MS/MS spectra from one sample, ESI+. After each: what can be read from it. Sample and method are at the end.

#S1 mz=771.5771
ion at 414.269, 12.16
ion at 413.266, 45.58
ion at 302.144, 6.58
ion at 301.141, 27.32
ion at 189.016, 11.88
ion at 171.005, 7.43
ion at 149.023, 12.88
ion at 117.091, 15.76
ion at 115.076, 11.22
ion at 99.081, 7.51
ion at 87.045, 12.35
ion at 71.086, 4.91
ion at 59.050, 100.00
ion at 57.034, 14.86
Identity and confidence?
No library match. No formula scored well. Fragments with one fitting formula: 117.091 C6H13O2+, 115.076 C6H11O2+, 87.045 C4H7O2+. tR 2672 s.

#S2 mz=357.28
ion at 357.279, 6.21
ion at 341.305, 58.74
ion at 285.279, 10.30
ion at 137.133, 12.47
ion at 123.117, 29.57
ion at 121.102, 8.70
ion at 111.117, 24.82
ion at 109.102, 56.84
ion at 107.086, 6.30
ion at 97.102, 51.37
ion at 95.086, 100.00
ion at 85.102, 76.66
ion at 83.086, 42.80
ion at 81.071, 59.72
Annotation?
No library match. No formula scored well. Fragments with one fitting formula: 95.086 C7H11+, 85.102 C6H13+, 81.071 C6H9+. tR 2682 s.

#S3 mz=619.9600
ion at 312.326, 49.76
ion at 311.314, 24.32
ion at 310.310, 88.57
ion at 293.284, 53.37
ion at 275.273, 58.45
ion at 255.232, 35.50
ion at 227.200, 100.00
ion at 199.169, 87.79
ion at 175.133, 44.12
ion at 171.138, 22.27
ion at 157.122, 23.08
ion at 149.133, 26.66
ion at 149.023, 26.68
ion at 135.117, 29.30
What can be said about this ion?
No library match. No formula scored well. Fragments with one fitting formula: 135.117 C10H15+. tR 2672 s.

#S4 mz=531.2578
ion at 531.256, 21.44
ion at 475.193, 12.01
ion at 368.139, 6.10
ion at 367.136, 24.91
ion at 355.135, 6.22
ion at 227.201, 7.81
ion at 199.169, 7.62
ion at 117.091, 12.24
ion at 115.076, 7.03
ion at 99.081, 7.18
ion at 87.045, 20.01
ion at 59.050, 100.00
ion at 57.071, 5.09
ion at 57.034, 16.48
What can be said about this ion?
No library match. No formula scored well. Fragments with one fitting formula: 117.091 C6H13O2+, 87.045 C4H7O2+, 59.050 C3H7O+. tR 2685 s.

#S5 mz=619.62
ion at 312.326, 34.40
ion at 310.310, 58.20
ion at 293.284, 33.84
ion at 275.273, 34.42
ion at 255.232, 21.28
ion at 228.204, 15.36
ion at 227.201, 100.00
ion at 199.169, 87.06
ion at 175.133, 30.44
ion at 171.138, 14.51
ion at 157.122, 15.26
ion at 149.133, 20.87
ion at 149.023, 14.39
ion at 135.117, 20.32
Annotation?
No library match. No formula scored well. Fragments with one fitting formula: 149.133 C11H17+, 135.117 C10H15+. tR 2670 s.

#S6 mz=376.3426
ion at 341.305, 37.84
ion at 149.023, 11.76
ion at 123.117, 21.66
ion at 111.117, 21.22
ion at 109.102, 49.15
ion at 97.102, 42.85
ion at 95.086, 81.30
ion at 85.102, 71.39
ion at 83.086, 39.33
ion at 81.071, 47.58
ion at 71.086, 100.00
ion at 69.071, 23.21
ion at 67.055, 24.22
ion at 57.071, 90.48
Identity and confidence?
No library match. No formula scored well. Fragments with one fitting formula: 95.086 C7H11+, 85.102 C6H13+, 71.086 C5H11+. tR 2676 s.

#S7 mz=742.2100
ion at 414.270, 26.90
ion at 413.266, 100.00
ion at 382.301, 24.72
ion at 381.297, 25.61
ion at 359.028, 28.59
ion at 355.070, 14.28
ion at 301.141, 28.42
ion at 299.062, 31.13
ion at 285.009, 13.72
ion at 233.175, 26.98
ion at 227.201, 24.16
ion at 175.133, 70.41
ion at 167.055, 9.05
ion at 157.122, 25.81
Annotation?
Reads as siloxane background ion. Estimated probability 0.95. tR 2680 s.

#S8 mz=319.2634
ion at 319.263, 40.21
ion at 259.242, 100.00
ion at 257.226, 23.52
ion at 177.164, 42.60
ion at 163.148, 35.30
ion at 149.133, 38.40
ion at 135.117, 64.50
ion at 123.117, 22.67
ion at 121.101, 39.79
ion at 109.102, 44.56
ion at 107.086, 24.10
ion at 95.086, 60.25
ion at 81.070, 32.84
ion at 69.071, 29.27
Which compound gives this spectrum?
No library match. No formula scored well. Fragments with one fitting formula: 135.117 C10H15+, 109.102 C8H13+, 95.086 C7H11+. tR 2676 s.

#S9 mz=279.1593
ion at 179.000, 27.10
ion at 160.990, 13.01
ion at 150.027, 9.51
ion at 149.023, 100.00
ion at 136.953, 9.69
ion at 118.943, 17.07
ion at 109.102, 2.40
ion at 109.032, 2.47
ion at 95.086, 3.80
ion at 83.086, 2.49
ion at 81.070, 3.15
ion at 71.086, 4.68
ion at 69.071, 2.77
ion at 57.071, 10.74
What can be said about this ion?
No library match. No formula scored well. tR 2677 s.

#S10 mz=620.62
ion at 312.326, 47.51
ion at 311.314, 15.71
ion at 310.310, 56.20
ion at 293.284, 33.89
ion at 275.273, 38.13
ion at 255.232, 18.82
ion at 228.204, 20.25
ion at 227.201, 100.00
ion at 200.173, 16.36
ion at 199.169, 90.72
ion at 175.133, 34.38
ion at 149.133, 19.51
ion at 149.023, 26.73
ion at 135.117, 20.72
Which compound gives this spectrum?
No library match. No formula scored well. Fragments with one fitting formula: 149.133 C11H17+, 135.117 C10H15+. tR 2669 s.

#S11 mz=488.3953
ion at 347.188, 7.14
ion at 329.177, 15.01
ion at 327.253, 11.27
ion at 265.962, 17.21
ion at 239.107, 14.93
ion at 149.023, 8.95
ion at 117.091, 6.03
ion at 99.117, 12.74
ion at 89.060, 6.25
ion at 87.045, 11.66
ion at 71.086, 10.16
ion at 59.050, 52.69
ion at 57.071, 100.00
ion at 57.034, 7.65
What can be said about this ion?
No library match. No formula scored well. Fragments with one fitting formula: 99.117 C7H15+, 87.045 C4H7O2+, 59.050 C3H7O+. tR 2673 s.

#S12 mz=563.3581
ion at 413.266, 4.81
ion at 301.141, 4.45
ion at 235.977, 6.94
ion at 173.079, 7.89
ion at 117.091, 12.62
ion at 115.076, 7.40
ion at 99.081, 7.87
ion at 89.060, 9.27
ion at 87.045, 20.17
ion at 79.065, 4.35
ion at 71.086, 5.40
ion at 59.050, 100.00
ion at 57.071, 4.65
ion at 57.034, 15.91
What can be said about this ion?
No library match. No formula scored well. Fragments with one fitting formula: 117.091 C6H13O2+, 87.045 C4H7O2+, 59.050 C3H7O+. tR 2682 s.

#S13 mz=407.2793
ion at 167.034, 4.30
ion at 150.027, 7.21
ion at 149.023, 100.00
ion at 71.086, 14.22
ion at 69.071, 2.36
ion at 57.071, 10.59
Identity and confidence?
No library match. No formula scored well. Fragments with one fitting formula: 71.086 C5H11+, 57.071 C4H9+. tR 2678 s.

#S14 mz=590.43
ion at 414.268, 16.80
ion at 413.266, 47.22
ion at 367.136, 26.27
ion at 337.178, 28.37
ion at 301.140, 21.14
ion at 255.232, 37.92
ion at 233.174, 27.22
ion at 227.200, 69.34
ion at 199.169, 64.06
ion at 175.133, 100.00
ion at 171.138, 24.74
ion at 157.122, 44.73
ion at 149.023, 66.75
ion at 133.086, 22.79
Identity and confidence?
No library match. No formula scored well. tR 2683 s.

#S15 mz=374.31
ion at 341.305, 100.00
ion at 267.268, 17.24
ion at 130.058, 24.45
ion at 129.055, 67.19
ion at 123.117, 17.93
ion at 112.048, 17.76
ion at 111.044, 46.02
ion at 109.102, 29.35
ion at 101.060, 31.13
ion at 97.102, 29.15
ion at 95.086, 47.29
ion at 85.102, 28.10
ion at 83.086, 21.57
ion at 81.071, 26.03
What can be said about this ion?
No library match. No formula scored well. Fragments with one fitting formula: 129.055 C6H9O3+, 111.044 C6H7O2+, 95.086 C7H11+. tR 2673 s.

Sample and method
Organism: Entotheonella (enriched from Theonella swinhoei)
Mass spectrometer: Q Exactive
Dataset: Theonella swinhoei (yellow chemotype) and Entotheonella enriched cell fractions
